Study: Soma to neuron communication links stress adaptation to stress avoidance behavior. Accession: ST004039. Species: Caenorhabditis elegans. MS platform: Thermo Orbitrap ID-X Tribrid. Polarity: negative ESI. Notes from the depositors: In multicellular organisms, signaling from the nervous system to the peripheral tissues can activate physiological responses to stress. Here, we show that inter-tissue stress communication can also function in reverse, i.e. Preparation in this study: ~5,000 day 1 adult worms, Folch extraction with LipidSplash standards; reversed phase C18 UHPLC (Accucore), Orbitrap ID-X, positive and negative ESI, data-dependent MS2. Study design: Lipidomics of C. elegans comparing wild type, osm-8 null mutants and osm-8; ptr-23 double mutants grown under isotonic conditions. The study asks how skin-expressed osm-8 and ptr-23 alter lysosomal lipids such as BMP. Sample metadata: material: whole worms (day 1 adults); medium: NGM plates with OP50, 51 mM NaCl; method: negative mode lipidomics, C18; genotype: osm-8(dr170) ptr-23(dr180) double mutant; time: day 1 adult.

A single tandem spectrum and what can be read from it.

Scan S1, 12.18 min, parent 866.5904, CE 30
281.2485:51 [C18H33O2-]
283.2650:56 [C18H35O2-]
301.2176:98 [C20H29O2-]
303.2355:100
512.0238:47
Result: Tentative composition C48H85NO10P-. Class: Glycerophospholipids.
